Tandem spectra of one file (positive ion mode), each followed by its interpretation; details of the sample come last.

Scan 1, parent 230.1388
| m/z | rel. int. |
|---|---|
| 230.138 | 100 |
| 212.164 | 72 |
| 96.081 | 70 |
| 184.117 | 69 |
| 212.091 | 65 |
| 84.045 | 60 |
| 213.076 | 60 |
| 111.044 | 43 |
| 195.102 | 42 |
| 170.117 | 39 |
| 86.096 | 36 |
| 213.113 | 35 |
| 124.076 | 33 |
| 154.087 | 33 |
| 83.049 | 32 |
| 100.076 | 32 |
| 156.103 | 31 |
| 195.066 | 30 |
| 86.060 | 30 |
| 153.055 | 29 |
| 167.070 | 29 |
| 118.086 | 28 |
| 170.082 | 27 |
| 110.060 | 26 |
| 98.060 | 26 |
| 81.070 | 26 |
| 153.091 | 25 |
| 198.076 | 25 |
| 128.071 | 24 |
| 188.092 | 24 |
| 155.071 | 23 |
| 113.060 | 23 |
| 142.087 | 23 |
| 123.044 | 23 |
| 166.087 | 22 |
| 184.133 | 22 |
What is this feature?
Main product ions: 195.102 C11H15O3+, 170.117 C9H16NO2+, 111.044 C6H7O2+, 96.081 C6H10N+, 86.096 C5H12N+, 84.045 C4H6NO+. C11H20NO4+; most likely C11H19NO4 as [M+H]+. No structure assigned. RT = 3.0 min

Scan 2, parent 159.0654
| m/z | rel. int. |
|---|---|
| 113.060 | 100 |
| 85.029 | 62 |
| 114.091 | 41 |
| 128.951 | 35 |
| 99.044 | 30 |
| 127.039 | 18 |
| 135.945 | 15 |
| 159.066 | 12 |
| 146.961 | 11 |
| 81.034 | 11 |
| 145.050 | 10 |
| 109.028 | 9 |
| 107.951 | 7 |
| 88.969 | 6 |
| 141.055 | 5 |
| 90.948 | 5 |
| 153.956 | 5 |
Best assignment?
Neutral losses: CH4O to 127.039, CH2O2 to 113.060, C2H4O2 to 99.044. Fragments with one fitting formula: 113.060 C6H9O2+, 99.044 C5H7O2+, 85.029 C4H5O2+. RT = 3.0 min

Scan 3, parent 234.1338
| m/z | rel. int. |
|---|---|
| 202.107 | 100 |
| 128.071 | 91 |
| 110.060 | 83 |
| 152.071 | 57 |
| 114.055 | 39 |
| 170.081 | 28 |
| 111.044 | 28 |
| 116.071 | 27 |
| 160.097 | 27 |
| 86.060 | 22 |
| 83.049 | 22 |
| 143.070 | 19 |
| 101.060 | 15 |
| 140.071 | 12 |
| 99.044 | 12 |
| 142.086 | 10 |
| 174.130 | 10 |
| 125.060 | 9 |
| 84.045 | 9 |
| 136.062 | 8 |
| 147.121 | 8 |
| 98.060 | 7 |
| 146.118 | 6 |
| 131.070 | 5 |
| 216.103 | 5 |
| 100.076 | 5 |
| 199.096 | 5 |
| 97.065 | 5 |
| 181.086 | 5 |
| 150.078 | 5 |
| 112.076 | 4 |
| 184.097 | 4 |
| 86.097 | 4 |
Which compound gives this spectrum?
Tentatively N-(4-hydroxy-5,6-dimethoxy-2-methyloxan-3-yl)acetamide, COC1OC(C)C(NC(C)=O)C(O)C1OC or a related isomer (C10H19NO5, [M+H]+). Likely class: Organooxygen compounds. RT = 3.1 min

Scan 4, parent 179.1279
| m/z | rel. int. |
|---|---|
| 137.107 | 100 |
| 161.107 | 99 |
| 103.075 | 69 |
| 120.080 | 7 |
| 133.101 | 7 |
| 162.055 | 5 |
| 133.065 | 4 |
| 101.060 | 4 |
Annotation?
Ion formula probably C8H19O4+. Much of the strong signal is not assigned to this ion. RT = 3.1 min

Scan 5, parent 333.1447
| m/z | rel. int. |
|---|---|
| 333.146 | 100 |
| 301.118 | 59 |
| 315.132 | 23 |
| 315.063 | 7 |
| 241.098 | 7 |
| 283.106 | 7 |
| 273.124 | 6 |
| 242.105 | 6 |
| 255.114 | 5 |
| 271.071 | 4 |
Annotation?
C17H21N2O5+; most likely C17H20N2O5 as [M+H]+. No structure assigned. RT = 3.1 min

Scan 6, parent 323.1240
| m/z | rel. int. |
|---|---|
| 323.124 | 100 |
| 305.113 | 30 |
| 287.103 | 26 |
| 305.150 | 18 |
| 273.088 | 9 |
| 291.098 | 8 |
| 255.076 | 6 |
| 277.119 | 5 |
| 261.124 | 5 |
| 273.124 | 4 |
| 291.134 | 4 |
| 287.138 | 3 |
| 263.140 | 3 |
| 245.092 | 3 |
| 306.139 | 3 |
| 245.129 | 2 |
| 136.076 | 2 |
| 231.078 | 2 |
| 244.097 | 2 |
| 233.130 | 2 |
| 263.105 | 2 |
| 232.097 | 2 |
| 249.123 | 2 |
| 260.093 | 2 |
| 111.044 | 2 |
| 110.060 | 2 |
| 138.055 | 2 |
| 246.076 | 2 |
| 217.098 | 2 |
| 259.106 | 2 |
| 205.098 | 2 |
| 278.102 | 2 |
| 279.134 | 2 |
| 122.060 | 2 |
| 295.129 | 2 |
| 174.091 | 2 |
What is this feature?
Main product ions: 305.113 C15H17N2O5+, 291.098 C14H15N2O5+, 287.103 C15H15N2O4+, 277.119 C14H17N2O4+, 273.088 C14H13N2O4+, 255.076 C14H11N2O3+. C15H19N2O6+; most likely C15H18N2O6 as [M+H]+. No structure assigned. RT = 3.1 min

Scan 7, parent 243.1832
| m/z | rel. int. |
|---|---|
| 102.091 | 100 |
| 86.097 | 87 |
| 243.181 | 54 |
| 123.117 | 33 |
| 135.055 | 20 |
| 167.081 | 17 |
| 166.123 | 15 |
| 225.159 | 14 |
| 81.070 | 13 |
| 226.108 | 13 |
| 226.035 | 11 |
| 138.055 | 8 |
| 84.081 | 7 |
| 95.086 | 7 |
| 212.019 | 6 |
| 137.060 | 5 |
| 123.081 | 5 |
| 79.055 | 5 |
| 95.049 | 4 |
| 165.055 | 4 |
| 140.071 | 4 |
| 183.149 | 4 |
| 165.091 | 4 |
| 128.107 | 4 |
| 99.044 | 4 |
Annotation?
Fragments with one fitting formula: 123.117 C9H15+, 102.091 C5H12NO+, 86.097 C5H12N+. Commonly read as 86.097 (leucine or isoleucine immonium), though other structures fit. RT = 3.2 min

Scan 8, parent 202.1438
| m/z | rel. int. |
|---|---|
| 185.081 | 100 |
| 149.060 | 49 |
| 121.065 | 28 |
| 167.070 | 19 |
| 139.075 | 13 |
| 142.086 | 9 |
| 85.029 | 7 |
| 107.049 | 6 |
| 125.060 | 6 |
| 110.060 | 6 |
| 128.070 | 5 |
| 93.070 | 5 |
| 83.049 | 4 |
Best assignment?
Fragments: 142.086 C7H12NO2+, 139.075 C8H11O2+, 125.060 C7H9O2+, 121.065 C8H9O+, 107.049 C7H7O+, 85.029 C4H5O2+. Ion formula probably C10H20NO3+. Much of the strong signal is not assigned to this ion. RT = 3.2 min

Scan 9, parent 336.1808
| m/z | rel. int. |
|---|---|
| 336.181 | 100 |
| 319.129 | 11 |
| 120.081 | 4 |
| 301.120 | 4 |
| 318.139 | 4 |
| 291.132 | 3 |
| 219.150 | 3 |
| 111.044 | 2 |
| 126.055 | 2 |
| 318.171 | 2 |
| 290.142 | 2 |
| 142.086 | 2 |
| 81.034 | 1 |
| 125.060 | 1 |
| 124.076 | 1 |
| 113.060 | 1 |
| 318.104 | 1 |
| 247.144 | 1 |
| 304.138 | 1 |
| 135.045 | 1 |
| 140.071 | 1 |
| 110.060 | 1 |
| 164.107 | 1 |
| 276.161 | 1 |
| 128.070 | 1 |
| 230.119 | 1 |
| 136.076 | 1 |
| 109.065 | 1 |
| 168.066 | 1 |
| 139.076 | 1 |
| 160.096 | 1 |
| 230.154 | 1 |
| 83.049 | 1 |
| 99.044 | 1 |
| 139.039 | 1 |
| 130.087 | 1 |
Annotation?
Assigned ions: 126.055 C6H8NO2+, 120.081 C8H10N+, 111.044 C6H7O2+. Ion formula probably C18H26NO5+. RT = 3.2 min

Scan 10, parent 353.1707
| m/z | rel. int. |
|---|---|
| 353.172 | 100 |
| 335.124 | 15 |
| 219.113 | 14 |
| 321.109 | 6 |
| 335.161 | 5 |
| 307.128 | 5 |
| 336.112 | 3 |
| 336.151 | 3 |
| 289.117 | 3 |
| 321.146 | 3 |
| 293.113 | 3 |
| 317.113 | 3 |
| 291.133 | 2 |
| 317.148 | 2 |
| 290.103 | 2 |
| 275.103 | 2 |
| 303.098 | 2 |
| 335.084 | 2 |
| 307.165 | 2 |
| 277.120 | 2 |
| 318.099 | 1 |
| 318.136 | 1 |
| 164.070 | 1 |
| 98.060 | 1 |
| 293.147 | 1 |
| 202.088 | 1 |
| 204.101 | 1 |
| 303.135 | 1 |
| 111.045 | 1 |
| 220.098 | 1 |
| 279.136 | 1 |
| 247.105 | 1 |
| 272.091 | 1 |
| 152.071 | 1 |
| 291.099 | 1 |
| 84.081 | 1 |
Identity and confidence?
Neutral losses: H2O to 335.161, CH4O to 321.146, CH2O2 to 307.165, C2H6O to 307.128. Fragments with one fitting formula: 152.071 C8H10NO2+, 111.045 C6H7O2+, 98.060 C5H8NO+. RT = 3.2 min

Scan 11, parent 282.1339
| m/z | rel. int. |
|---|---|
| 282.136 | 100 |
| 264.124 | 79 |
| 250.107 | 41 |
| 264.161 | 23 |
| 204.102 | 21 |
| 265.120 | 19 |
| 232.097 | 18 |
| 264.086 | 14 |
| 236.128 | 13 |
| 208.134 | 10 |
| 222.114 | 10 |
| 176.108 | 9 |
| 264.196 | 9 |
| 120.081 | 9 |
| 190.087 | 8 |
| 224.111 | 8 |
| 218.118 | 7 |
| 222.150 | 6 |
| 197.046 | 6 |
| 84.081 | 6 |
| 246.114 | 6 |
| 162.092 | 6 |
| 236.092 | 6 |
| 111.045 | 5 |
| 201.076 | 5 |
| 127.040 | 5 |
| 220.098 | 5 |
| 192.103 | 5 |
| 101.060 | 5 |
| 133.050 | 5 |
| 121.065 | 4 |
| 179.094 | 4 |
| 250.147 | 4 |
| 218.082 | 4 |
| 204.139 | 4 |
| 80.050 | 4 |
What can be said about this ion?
C14H20NO5+; most likely C14H19NO5 as [M+H]+. No structure assigned. RT = 3.2 min

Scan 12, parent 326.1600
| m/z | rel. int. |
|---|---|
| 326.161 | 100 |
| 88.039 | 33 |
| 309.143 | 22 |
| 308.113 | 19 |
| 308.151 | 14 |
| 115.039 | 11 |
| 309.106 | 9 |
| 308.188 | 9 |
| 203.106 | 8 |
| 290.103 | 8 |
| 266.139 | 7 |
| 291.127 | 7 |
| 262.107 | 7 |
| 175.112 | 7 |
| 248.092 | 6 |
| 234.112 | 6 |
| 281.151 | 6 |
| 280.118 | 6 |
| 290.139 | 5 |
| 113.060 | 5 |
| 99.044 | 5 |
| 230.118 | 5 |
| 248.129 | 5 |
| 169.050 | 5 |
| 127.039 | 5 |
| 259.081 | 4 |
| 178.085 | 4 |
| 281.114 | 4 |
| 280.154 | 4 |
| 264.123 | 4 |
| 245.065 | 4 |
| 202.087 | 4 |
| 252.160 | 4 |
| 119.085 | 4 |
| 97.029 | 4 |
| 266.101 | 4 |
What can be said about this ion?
C16H24NO6+; most likely C16H23NO6 as [M+H]+. No structure assigned. RT = 3.3 min

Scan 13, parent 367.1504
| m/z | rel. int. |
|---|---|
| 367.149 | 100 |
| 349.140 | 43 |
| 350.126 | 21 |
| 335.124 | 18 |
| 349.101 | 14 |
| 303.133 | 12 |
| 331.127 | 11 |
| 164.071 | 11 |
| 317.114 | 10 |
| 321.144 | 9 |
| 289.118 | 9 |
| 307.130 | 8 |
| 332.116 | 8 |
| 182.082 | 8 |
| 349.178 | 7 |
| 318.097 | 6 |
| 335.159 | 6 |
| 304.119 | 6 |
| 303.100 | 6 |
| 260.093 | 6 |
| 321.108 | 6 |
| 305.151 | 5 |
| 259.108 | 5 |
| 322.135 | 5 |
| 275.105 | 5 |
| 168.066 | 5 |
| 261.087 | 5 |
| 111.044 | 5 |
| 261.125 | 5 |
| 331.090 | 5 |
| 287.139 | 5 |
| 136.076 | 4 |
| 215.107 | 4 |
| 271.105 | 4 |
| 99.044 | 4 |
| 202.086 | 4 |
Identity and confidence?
Ion formula probably C17H23N2O7+. This scan alone may not settle the call. RT = 3.3 min

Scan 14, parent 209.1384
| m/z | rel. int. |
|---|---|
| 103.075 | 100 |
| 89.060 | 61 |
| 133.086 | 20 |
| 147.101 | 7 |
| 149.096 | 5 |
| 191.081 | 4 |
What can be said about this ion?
Likely COCCOCCOCCOCCO (C9H20O5, [M+H]+). Likely class: Organooxygen compounds. RT = 3.3 min.
Chance of each structure for C9H20O5 [M+H]+: 81% COCCOCCOCCOCCO; 19% none of these

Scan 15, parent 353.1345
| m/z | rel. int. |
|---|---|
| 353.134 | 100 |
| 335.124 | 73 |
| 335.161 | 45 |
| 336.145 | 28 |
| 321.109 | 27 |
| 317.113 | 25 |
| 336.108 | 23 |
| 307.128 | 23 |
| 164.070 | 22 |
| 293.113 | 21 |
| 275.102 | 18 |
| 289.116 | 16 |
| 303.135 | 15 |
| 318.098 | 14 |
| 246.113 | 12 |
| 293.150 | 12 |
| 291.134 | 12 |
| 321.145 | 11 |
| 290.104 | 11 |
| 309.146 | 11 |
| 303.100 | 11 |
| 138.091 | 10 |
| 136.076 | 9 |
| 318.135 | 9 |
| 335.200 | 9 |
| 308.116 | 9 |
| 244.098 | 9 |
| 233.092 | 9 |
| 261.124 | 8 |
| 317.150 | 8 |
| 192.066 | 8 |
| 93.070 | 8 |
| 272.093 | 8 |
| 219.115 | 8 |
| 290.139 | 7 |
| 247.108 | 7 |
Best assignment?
Ion formula probably C16H21N2O7+. RT = 3.3 min

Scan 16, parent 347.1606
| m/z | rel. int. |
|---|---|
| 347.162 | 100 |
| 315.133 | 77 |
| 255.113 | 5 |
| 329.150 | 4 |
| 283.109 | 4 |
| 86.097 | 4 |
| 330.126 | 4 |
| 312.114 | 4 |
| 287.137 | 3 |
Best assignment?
C18H23N2O5+; most likely C18H22N2O5 as [M+H]+. No structure assigned. RT = 3.3 min

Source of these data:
Instrument: Q Exactive
Preparation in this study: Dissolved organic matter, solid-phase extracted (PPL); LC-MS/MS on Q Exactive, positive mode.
Material: dissolved organic matter
Method: Q Exactive, positive mode, MS2
Data set: DOM Interlab-LCMS Lab1
